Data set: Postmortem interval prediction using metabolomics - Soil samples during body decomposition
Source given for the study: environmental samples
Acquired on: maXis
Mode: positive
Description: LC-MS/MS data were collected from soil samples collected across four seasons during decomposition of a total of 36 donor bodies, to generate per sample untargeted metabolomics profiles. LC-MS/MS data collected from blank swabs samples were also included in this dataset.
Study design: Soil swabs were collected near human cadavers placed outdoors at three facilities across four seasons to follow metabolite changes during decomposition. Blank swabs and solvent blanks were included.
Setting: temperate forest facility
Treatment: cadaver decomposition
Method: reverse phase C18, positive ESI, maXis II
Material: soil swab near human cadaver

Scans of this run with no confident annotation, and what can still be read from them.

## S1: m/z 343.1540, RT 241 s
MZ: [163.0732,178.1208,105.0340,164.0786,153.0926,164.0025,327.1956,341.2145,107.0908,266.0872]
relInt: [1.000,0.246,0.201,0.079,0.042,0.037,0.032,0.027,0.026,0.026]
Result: Ion formula C20H23O5+; adduct and structure open. This scan alone may not settle the call. Some main peaks are unassigned, so the spectrum may be mixed.

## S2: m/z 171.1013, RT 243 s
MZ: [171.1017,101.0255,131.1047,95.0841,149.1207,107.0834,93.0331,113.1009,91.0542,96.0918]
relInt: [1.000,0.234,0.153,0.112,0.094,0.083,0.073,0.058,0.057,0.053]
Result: Ion formula C9H15O3+; adduct and structure open. This scan alone may not settle the call.

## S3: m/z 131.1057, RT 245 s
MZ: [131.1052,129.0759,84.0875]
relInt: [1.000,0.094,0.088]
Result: Ion formula C7H15O2+; adduct and structure open. This scan alone may not settle the call.

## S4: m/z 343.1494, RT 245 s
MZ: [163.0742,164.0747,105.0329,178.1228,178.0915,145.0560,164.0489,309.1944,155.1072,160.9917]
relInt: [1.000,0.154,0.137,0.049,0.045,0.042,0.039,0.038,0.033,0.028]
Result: [M+H]+ of C20H22O5, probably Di(propylene glycol) dibenzoate, CC(COCC(C)OC(=O)c1ccccc1)OC(=O)c1ccccc1. This scan alone may not settle the call. (p = 0.77).
Possible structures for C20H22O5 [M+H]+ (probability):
  Di(propylene glycol) dibenzoate, CC(COCC(C)OC(=O)c1ccccc1)OC(=O)c1ccccc1 (77%)
  2-(2-benzoyloxypropoxy)propyl benzoate, CC(COC(=O)c1ccccc1)OCC(C)OC(=O)c1ccccc1 (5%)
  something else (18%)
Annotated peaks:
  m/z 105.0329 C7H5O+ benzoyl
  m/z 163.0742 C10H11O2+

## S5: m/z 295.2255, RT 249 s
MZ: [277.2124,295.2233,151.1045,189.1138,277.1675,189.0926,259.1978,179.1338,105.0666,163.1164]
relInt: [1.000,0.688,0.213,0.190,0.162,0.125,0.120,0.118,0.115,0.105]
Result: Best ion formula, uncertain: C18H31O3+. This scan alone may not settle the call.

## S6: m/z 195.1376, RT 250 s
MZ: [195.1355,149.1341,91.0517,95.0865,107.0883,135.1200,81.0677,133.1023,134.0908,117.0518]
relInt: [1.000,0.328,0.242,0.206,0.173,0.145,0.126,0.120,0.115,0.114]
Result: Ion formula C12H19O2+; adduct and structure open.

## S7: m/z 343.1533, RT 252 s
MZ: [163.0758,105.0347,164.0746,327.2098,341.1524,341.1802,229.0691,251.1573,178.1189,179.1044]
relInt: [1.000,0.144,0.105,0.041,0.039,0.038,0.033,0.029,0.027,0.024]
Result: [M+H]+ of C20H22O5; probably Di(propylene glycol) dibenzoate, CC(COCC(C)OC(=O)c1ccccc1)OC(=O)c1ccccc1 or a near isomer. This scan alone may not settle the call. (p = 0.70).
Possible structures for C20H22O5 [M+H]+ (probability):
  Di(propylene glycol) dibenzoate, CC(COCC(C)OC(=O)c1ccccc1)OC(=O)c1ccccc1 (38%)
  3-(3-benzoyloxypropoxy)propyl benzoate, O=C(OCCCOCCCOC(=O)c1ccccc1)c1ccccc1 (6%)
  2-(2-benzoyloxypropoxy)propyl benzoate, CC(COC(=O)c1ccccc1)OCC(C)OC(=O)c1ccccc1 (6%)
  something else (50%)
Annotated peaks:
  m/z 105.0347 C7H5O+
  m/z 163.0758 C10H11O2+

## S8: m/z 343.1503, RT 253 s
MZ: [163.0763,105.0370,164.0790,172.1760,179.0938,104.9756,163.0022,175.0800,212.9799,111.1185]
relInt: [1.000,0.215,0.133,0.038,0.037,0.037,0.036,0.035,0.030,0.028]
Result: Tentatively Di(propylene glycol) dibenzoate, CC(COCC(C)OC(=O)c1ccccc1)OC(=O)c1ccccc1 (C20H22O5, [M+H]+). This scan alone may not settle the call. (p = 0.51).
Possible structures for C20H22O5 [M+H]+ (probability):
  Di(propylene glycol) dibenzoate, CC(COCC(C)OC(=O)c1ccccc1)OC(=O)c1ccccc1 (51%)
  2-(2-benzoyloxypropoxy)propyl benzoate, CC(COC(=O)c1ccccc1)OCC(C)OC(=O)c1ccccc1 (4%)
  something else (45%)
Annotated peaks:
  m/z 163.0763 C10H11O2+

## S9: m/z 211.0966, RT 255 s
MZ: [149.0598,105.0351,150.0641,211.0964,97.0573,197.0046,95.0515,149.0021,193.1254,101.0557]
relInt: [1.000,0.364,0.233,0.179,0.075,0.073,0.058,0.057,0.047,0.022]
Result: [M+H]+ of C11H14O4, probably 2-(2-Hydroxyethoxy)ethyl benzoate, O=C(OCCOCCO)c1ccccc1. Likely class: Benzene and substituted derivatives. This scan alone may not settle the call. (p = 0.77).
Possible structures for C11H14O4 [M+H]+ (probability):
  2-(2-Hydroxyethoxy)ethyl benzoate, O=C(OCCOCCO)c1ccccc1 (77%)
  something else (23%)
Annotated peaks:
  m/z 105.0351 C7H5O+ benzoyl
  m/z 149.0598 C9H9O2+
  m/z 211.0964 C11H15O4+ precursor

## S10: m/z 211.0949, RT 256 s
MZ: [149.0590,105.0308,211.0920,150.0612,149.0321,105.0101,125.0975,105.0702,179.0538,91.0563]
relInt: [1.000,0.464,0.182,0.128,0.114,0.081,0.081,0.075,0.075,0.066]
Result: [M+H]+ of C11H14O4, probably 2-(2-Hydroxyethoxy)ethyl benzoate, O=C(OCCOCCO)c1ccccc1. Likely class: Benzene and substituted derivatives. This scan alone may not settle the call. (p = 0.77).
Possible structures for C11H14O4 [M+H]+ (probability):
  2-(2-Hydroxyethoxy)ethyl benzoate, O=C(OCCOCCO)c1ccccc1 (77%)
  something else (23%)
Annotated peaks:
  m/z 105.0702 C8H9+
  m/z 125.0975 C8H13O+
  m/z 149.0590 C9H9O2+

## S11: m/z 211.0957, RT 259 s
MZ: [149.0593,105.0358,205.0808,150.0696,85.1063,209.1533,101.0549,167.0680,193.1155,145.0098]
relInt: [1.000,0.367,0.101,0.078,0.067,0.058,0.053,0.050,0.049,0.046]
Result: [M+H]+ of C11H14O4, probably 2-(2-Hydroxyethoxy)ethyl benzoate, O=C(OCCOCCO)c1ccccc1. Likely class: Benzene and substituted derivatives. This scan alone may not settle the call. (p = 0.77).
Possible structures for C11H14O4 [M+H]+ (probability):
  2-(2-Hydroxyethoxy)ethyl benzoate, O=C(OCCOCCO)c1ccccc1 (77%)
  something else (23%)
Annotated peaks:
  m/z 149.0593 C9H9O2+

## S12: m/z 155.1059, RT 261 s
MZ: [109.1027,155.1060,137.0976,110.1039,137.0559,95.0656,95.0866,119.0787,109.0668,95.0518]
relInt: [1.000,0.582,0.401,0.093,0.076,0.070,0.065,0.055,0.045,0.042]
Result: Likely formula C9H14O2 ([M+H]+, ion C9H15O2+). This scan alone may not settle the call. (p = 0.91).
Possible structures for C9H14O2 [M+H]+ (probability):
  4-methyl-2-propan-2-yl-2,3-dihydropyran-6-one, CC1=CC(=O)OC(C(C)C)C1 (34%)
  2-nonen-4-olide, CCCCCC1C=CC(=O)O1 (14%)
  2-butan-2-yl-2,3-dihydropyran-6-one, CCC(C)C1CC=CC(=O)O1 (3%)
  2-butyl-3-methyl-2H-furan-5-one, CCCCC1OC(=O)C=C1C (3%)
  2-(3-methylcyclohexen-1-yl)acetic acid, CC1C=C(CC(=O)O)CCC1 (3%)
  something else (43%)
Annotated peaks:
  m/z 95.0866 C7H11+
  m/z 109.1027 C8H13+
  m/z 137.0976 C9H13O+
  m/z 155.1060 C9H15O2+ precursor

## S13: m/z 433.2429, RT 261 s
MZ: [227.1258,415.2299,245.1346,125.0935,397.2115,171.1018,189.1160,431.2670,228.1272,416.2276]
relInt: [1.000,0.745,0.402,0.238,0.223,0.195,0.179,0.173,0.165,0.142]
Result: Best ion formula, uncertain: C21H37O9+.
Annotated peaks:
  m/z 171.1018 C9H15O3+
  m/z 227.1258 C12H19O4+
  m/z 415.2299 C21H35O8+

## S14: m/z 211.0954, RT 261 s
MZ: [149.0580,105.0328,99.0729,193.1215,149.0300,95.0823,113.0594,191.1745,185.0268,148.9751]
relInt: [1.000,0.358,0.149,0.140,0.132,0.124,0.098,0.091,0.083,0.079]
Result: [M+H]+ of C11H14O4, probably 2-(2-Hydroxyethoxy)ethyl benzoate, O=C(OCCOCCO)c1ccccc1. Likely class: Benzene and substituted derivatives. This scan alone may not settle the call. (p = 0.77).
Possible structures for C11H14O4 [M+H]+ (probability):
  2-(2-Hydroxyethoxy)ethyl benzoate, O=C(OCCOCCO)c1ccccc1 (77%)
  something else (23%)
Annotated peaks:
  m/z 105.0328 C7H5O+ benzoyl
  m/z 113.0594 C6H9O2+
  m/z 149.0580 C9H9O2+

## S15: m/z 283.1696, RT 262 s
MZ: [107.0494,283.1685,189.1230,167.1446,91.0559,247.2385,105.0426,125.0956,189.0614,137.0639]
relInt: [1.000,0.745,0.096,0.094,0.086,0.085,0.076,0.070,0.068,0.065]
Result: Ion formula C19H23O2+; adduct and structure open. This scan alone may not settle the call. (p = 0.98).
Annotated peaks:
  m/z 91.0559 C7H7+
  m/z 107.0494 C7H7O+
  m/z 125.0956 C8H13O+
  m/z 167.1446 C11H19O+
  m/z 283.1685 C19H23O2+ precursor

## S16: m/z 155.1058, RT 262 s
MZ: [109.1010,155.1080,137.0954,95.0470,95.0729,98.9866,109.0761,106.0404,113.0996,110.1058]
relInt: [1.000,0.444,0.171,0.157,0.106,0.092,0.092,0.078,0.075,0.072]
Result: Likely formula C9H14O2 ([M+H]+, ion C9H15O2+). This scan alone may not settle the call. (p = 0.91).
Possible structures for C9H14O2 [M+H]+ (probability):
  4-methyl-2-propan-2-yl-2,3-dihydropyran-6-one, CC1=CC(=O)OC(C(C)C)C1 (34%)
  2-nonen-4-olide, CCCCCC1C=CC(=O)O1 (14%)
  2-butan-2-yl-2,3-dihydropyran-6-one, CCC(C)C1CC=CC(=O)O1 (3%)
  2-butyl-3-methyl-2H-furan-5-one, CCCCC1OC(=O)C=C1C (3%)
  2-(3-methylcyclohexen-1-yl)acetic acid, CC1C=C(CC(=O)O)CCC1 (3%)
  something else (43%)
Annotated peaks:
  m/z 109.1010 C8H13+
  m/z 137.0954 C9H13O+
  m/z 155.1080 C9H15O2+ precursor

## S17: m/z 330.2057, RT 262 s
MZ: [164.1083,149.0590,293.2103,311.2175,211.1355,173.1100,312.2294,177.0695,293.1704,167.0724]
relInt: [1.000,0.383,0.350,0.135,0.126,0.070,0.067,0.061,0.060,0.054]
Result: Best ion formula, uncertain: C20H28NO3+. (p = 0.57).
Annotated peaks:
  m/z 149.0590 C9H9O2+
  m/z 164.1083 C10H14NO+
  m/z 177.0695 C14H9+

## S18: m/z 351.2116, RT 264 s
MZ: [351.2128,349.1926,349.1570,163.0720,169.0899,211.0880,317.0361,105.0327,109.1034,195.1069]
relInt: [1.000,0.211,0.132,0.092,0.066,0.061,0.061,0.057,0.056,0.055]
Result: Ion formula C18H32NaO5+; adduct and structure open. This ion alone may not settle the call.

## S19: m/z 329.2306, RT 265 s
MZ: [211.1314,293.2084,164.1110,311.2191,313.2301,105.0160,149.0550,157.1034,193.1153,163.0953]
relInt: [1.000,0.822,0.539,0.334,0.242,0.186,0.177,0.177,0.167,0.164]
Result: Best ion formula, uncertain: C18H33O5+.

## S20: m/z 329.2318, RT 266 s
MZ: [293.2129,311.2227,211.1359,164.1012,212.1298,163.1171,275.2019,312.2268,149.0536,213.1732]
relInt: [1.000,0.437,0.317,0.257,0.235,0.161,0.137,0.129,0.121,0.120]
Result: Best ion formula, uncertain: C18H33O5+.

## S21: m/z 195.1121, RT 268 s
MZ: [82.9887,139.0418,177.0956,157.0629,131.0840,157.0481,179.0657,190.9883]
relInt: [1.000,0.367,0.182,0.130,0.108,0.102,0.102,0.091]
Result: Likely formula C8H19O3P ([M+H]+, ion C8H20O3P+). This scan alone may not settle the call. (p = 0.79).
Possible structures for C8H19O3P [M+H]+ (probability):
  dibutyl hydrogen phosphite, CCCCOP(O)OCCCC (10%)
  something else (90%)
Annotated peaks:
  m/z 82.9887 H4O3P+

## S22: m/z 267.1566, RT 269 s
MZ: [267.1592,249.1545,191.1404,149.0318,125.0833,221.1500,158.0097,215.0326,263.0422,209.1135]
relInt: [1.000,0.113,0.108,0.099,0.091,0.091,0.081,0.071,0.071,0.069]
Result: Best ion formula, uncertain: C15H23O4+. This scan alone may not settle the call.

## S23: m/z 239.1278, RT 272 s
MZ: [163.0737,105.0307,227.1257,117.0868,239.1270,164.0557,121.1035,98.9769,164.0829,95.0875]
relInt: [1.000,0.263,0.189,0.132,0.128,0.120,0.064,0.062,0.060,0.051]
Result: Likely formula C13H18O4 ([M+H]+, ion C13H19O4+). Likely class: Benzene and substituted derivatives. This scan alone may not settle the call. (p = 0.92).
Annotated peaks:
  m/z 163.0737 C10H11O2+
  m/z 239.1270 C13H19O4+ precursor

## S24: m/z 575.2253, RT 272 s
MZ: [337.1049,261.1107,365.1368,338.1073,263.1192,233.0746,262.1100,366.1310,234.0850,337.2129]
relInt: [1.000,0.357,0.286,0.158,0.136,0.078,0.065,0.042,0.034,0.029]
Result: Likely formula C31H36O9 ([M+Na]+, ion C31H36NaO9+). This scan alone may not settle the call. (p = 0.74)

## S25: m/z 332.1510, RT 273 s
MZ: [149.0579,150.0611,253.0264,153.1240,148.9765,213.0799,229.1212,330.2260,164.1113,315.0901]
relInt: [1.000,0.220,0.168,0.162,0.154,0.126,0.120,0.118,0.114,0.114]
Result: Best ion formula, uncertain: C18H22NO5+. This scan alone may not settle the call.

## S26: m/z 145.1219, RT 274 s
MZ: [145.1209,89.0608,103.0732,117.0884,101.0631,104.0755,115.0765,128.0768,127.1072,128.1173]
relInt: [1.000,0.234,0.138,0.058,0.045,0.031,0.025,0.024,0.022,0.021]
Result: Ion formula C8H17O2+; adduct and structure open. This scan alone may not settle the call.

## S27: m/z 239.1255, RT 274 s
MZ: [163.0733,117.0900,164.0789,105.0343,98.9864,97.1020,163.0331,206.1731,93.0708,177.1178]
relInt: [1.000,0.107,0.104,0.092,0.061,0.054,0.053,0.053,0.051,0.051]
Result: Best ion formula, uncertain: C13H19O4+. This scan alone may not settle the call. Some main peaks are unassigned, so the spectrum may be mixed.

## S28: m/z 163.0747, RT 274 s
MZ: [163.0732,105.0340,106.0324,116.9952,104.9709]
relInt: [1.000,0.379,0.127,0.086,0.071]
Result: Likely formula C10H10O2 ([M+H]+, ion C10H11O2+). (p = 0.78).
Possible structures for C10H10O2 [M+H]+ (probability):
  Benzoylacetone, CC(=O)CC(=O)c1ccccc1 (25%)
  Allyl benzoate, C=CCOC(=O)c1ccccc1 (13%)
  [6-(2-methoxyethenyl)cyclohexa-2,4-dien-1-ylidene]methanone, COC=CC1C=CC=CC1=C=O (10%)
  something else (52%)
Annotated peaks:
  m/z 105.0340 C7H5O+

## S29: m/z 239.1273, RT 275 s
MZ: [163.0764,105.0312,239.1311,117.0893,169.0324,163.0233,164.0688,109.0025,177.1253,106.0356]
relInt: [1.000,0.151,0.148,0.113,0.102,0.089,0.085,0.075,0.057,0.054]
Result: Likely formula C13H18O4 ([M+H]+, ion C13H19O4+). Likely class: Benzene and substituted derivatives. This scan alone may not settle the call. (p = 0.93).
Possible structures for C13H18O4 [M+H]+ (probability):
  1-(2-hydroxypropoxy)propan-2-yl benzoate, CC(O)COCC(C)OC(=O)c1ccccc1 (30%)
  3-(3-hydroxypropoxy)propyl benzoate, O=C(OCCCOCCCO)c1ccccc1 (11%)
  2-(2-hydroxypropoxy)propyl benzoate, CC(O)COC(C)COC(=O)c1ccccc1 (5%)
  1-(1-hydroxypropan-2-yloxy)propan-2-yl benzoate, CC(CO)OCC(C)OC(=O)c1ccccc1 (5%)
  2-(1-hydroxypropan-2-yloxy)propyl benzoate, CC(CO)OC(C)COC(=O)c1ccccc1 (3%)
  something else (46%)
Annotated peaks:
  m/z 117.0893 C6H13O2+
  m/z 163.0764 C10H11O2+
  m/z 177.1253 C12H17O+

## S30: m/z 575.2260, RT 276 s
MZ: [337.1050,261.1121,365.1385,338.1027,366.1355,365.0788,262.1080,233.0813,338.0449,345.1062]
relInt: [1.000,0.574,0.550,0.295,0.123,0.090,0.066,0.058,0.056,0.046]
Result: Likely formula C31H36O9 ([M+Na]+, ion C31H36NaO9+). (p = 0.76).
Annotated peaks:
  m/z 233.0813 C13H13O4+
  m/z 345.1062 C20H18NaO4+
